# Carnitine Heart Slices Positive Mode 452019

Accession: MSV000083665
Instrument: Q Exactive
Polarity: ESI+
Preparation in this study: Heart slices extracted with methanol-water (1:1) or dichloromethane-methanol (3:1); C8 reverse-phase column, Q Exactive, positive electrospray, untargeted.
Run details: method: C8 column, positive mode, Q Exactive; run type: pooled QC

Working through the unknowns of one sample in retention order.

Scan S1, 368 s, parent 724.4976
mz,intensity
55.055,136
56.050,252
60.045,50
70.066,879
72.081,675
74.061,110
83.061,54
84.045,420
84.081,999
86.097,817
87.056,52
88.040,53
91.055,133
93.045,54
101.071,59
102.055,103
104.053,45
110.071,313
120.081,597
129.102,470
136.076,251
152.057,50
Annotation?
Small ions: 86.097 C5H12N+, 84.081 C5H10N+, 70.066 C4H8N+. Commonly read as 86.097 (leucine or isoleucine immonium), 84.081 (lysine or pipecolate immonium), 70.066 (proline immonium), though other structures fit. No formula scored well. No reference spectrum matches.

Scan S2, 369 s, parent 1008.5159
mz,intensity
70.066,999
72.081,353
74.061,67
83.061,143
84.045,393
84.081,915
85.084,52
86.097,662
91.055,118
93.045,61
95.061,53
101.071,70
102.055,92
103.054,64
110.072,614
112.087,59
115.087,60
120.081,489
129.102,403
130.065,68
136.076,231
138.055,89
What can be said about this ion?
Small ions: 86.097 C5H12N+, 84.081 C5H10N+, 70.066 C4H8N+. Commonly read as 86.097 (leucine or isoleucine immonium), 84.081 (lysine or pipecolate immonium), 70.066 (proline immonium), though other structures fit. No formula scored well. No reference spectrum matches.

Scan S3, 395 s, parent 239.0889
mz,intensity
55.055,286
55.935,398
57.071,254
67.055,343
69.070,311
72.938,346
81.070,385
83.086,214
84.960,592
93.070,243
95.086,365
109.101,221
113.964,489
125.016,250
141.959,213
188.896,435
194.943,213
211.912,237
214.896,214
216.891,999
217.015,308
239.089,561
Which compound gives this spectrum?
Small ions: 95.086 C7H11+, 81.070 C6H9+, 67.055 C5H7+. No formula scored well. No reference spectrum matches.

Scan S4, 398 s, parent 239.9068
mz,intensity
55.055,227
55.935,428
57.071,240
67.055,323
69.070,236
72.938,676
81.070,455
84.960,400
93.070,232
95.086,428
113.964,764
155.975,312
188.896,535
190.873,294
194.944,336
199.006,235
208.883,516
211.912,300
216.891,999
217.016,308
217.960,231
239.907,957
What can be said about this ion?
Mass differences fit CO to 211.912. No formula scored well. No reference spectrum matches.

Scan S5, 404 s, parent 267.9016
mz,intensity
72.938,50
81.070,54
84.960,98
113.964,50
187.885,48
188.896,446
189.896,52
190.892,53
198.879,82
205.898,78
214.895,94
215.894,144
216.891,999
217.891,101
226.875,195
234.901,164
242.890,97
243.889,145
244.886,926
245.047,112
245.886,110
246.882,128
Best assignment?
Likely inorganic or metal-containing ion.

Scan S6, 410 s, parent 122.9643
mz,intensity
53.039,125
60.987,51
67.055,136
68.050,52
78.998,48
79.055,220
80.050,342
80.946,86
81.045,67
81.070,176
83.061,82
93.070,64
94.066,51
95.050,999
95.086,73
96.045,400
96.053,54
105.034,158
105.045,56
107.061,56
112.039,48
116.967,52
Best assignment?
No formula scored well. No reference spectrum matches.

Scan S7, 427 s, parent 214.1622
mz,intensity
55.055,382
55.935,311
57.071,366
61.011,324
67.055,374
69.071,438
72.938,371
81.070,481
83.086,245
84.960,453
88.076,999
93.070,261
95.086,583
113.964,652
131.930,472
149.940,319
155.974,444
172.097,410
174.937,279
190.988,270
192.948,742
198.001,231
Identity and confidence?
Tentative composition C12H24NS+. The call may need more than this one scan. Some main peaks are unassigned, so the spectrum may be mixed.

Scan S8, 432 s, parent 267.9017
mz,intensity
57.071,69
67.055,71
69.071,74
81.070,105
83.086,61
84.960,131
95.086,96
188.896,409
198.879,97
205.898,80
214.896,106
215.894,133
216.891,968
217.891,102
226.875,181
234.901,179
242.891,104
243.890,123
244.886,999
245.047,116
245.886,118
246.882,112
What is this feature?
Likely inorganic or metal-containing ion.
